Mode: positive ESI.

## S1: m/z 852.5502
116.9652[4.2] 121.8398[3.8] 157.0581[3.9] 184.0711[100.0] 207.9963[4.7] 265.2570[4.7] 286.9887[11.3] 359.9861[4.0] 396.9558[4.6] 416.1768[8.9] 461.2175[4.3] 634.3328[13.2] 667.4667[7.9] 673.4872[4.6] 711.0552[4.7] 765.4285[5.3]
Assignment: Best ion formula, uncertain: C43H83NO13P+. Another ion of the same compound would help confirm this. Estimated probability 0.58. Retention 44.2 min.
Assigned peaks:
- 673.4872: C41H70O5P+
- 184.0711: C5H15NO4P+

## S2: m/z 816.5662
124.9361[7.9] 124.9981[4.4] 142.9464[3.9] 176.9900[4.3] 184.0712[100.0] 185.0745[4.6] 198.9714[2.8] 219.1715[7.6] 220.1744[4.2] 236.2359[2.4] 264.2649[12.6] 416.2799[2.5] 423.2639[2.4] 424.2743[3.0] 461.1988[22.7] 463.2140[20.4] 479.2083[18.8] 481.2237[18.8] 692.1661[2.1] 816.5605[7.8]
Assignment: Likely the lipid PS 38:2 (C44H82NO10P, [M+H]+). Estimated probability 0.89. Retention 44.7 min.
Assigned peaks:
- 816.5605: C44H83NO10P+ precursor
- 264.2649: C18H34N+
- 219.1715: C15H23O+
- 184.0712: C5H15NO4P+
- 124.9981: C2H6O4P+

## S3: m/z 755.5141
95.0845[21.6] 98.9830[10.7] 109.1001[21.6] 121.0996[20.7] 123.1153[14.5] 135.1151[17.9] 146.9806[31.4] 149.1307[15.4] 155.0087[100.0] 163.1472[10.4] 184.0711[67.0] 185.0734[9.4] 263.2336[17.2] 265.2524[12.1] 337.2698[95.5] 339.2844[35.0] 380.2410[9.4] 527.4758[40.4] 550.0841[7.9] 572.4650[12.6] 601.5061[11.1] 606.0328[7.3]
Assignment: By mass alone: 149.1307 C11H17+, 135.1151 C10H15+, 123.1153 C9H15+, 121.0996 C9H13+, 109.1001 C8H13+, 95.0845 C7H11+. Retention 44.3 min.

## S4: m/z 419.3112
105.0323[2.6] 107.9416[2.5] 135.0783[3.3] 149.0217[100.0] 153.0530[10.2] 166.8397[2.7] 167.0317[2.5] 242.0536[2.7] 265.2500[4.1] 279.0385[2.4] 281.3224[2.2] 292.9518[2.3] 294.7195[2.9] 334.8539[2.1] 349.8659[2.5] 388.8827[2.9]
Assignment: Likely formula C26H42O4 ([M+H]+, ion C26H43O4+). Likely class: Benzene and substituted derivatives. Estimated probability 0.83. Retention 44.0 min.
Structure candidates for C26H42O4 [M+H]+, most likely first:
- Diisononyl phthalate, CC(C)CCCCCCOC(=O)c1ccccc1C(=O)OCCCCCCC(C)C, p=12%
- Dinonyl phthalate, CCCCCCCCCOC(=O)c1ccccc1C(=O)OCCCCCCCCC, p=7%
- Octyl decyl phthalate, CCCCCCCCCCOC(=O)c1ccccc1C(=O)OCCCCCCCC, p=7%
- 1-O-heptyl 2-O-(9-methyldecyl) benzene-1,2-dicarboxylate, CCCCCCCOC(=O)c1ccccc1C(=O)OCCCCCCCCC(C)C, p=4%
- bis(2-ethylheptyl) benzene-1,2-dicarboxylate, CCCCCC(CC)COC(=O)c1ccccc1C(=O)OCC(CC)CCCCC, p=3%
- other, p=67%
Assigned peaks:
- 265.2500: C18H33O+
- 153.0530: C8H9O3+
- 149.0217: C8H5O3+

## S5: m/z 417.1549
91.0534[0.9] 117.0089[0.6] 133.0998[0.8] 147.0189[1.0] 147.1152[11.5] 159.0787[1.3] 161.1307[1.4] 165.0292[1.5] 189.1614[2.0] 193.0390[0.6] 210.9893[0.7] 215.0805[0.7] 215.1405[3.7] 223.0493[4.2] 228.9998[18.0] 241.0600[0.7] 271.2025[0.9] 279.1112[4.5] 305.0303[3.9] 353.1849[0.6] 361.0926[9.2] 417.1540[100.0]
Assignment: Tentatively CC(C)(C)c1ccc(OP2OCC3(COP(O)OC3)CO2)c(C(C)(C)C)c1 or a related isomer (C19H30O6P2, [M+H]+). Estimated probability 0.51. Retention 45.1 min.
Structure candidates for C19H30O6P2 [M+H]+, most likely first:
- CC(C)(C)c1ccc(OP2OCC3(COP(O)OC3)CO2)c(C(C)(C)C)c1, p=35%
- other, p=65%
Assigned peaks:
- 417.1540: C19H31O6P2+ precursor
- 361.0926: C15H23O6P2+ (C4H8 lost)
- 305.0303: C11H15O6P2+
- 279.1112: C15H20O3P+
- 228.9998: C5H11O6P2+
- 223.0493: C11H12O3P+
- 215.1405: C15H19O+
- 215.0805: C10H16O3P+
- 189.1614: C14H21+
- 161.1307: C12H17+
- 159.0787: C11H11O+
- 147.1152: C11H15+
- 147.0189: C5H8O3P+
- 133.0998: C10H13+
- 91.0534: C7H7+

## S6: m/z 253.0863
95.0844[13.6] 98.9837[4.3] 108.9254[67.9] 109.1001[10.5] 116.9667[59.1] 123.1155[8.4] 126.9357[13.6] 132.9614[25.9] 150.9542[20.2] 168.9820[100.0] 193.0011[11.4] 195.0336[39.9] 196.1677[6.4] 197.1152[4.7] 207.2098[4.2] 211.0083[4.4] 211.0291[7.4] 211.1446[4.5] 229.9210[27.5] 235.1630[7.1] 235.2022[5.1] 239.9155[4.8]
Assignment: By mass alone: 123.1155 C9H15+, 109.1001 C8H13+, 95.0844 C7H11+. Retention 44.3 min.

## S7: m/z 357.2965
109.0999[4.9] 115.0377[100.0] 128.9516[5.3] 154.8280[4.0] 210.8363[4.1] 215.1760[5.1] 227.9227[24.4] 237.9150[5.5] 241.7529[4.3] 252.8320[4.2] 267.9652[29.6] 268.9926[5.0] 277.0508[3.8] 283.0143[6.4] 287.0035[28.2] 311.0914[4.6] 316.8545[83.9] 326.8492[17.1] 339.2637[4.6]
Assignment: Best ion formula, uncertain: C21H41O4+. Retention 44.5 min.

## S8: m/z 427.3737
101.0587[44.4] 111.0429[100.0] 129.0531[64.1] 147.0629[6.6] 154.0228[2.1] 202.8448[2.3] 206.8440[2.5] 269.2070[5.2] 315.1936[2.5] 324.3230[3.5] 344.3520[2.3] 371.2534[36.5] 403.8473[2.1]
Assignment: Likely formula C26H50O4 ([M+H]+, ion C26H51O4+). Estimated probability 0.97. Retention 45.2 min.
Structure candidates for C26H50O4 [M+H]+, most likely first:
- bis(8-methylnonyl) hexanedioate, CC(C)CCCCCCCOC(=O)CCCCC(=O)OCCCCCCCC(C)C, p=21%
- didecyl hexanedioate, CCCCCCCCCCOC(=O)CCCCC(=O)OCCCCCCCCCC, p=8%
- bis(5-methyl-2-propan-2-ylhexyl) hexanedioate, CC(C)CCC(COC(=O)CCCCC(=O)OCC(CCC(C)C)C(C)C)C(C)C, p=3%
- other, p=68%
Assigned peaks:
- 147.0629: C6H11O4+
- 129.0531: C6H9O3+
- 111.0429: C6H7O2+
- 101.0587: C5H9O2+

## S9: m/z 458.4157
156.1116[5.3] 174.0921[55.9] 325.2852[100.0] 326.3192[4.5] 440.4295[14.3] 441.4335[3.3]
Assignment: Composition C27H56NO4+; not identified further. This scan alone may not settle the call. Some main peaks are unassigned, so the spectrum may be mixed. Retention 44.9 min.

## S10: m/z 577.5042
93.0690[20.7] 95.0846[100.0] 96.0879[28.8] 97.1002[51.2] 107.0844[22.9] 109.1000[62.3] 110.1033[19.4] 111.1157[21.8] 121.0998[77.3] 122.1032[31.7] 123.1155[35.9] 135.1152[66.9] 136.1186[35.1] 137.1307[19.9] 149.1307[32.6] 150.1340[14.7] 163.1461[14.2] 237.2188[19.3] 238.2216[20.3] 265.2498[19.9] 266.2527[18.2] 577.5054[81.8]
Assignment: Tentative formulas, best first: C39H65N2O+ (score 0.11, explains 70%). By mass alone: 163.1461 C12H19+, 149.1307 C11H17+, 137.1307 C10H17+, 135.1152 C10H15+, 123.1155 C9H15+, 121.0998 C9H13+, 111.1157 C8H15+, 109.1000 C8H13+, 107.0844 C8H11+, 97.1002 C7H13+, 95.0846 C7H11+, 93.0690 C7H9+. Retention 44.7 min.

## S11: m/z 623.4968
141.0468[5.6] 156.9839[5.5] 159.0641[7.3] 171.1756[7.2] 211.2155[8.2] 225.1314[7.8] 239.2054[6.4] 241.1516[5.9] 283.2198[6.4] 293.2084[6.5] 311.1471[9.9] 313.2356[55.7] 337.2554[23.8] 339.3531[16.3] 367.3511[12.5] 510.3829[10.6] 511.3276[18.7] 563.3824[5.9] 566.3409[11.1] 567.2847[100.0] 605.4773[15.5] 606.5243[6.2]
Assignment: Composition C41H67O4+; not identified further. This scan alone may not settle the call. Some main peaks are unassigned, so the spectrum may be mixed. Retention 43.9 min.

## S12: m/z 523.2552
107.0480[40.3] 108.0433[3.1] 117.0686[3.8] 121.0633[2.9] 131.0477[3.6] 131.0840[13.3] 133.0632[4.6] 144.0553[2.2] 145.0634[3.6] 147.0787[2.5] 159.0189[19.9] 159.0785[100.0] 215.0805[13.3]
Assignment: Tentative formulas, best first: C28H40N2NaO4S+ (score 0.14, explains 100%). By mass alone: 131.0840 C10H11+, 107.0480 C7H7O+. Retention 45.3 min.

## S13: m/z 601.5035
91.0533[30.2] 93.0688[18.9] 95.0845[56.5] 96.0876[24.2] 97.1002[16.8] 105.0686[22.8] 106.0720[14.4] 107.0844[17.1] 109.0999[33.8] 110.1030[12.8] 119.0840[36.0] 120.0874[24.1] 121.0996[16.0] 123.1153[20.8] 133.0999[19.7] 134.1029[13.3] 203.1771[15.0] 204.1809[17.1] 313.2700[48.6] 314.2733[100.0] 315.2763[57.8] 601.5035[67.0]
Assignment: By mass alone: 133.0999 C10H13+, 123.1153 C9H15+, 121.0996 C9H13+, 119.0840 C9H11+, 109.0999 C8H13+, 107.0844 C8H11+, 105.0686 C8H9+, 97.1002 C7H13+, 95.0845 C7H11+, 93.0688 C7H9+, 91.0533 C7H7+. Retention 45.0 min.

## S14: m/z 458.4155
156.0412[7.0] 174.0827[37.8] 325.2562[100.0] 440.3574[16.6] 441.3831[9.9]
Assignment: Composition C27H56NO4+; not identified further. This scan alone may not settle the call. Some main peaks are unassigned, so the spectrum may be mixed. Retention 43.8 min.

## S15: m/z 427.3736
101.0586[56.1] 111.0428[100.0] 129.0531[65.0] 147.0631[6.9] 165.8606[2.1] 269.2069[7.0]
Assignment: Likely formula C26H50O4 ([M+H]+, ion C26H51O4+). Estimated probability 0.99. Retention 44.1 min.
Structure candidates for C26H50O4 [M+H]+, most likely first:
- bis(8-methylnonyl) hexanedioate, CC(C)CCCCCCCOC(=O)CCCCC(=O)OCCCCCCCC(C)C, p=21%
- didecyl hexanedioate, CCCCCCCCCCOC(=O)CCCCC(=O)OCCCCCCCCCC, p=8%
- bis(5-methyl-2-propan-2-ylhexyl) hexanedioate, CC(C)CCC(COC(=O)CCCCC(=O)OCC(CCC(C)C)C(C)C)C(C)C, p=3%
- other, p=68%
Assigned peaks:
- 147.0631: C6H11O4+
- 129.0531: C6H9O3+
- 111.0428: C6H7O2+
- 101.0586: C5H9O2+

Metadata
Organism or sample type: Homo sapiens
Acquired on: LTQ Orbitrap Velos
Preparation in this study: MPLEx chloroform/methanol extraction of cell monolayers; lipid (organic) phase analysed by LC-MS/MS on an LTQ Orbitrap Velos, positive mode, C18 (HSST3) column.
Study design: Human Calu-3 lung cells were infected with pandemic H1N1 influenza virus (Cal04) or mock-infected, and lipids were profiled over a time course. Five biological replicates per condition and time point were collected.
This injection: time: 12 h; method: lipidomics LC-MS/MS, positive mode, C18 column, LTQ Orbitrap Velos; extract: MPLEx chloroform/methanol, organic phase (lipids); material: cultured lung cells, lipid extract; strain: Calu-3; treatment: pandemic H1N1 influenza virus (Cal04)
Study: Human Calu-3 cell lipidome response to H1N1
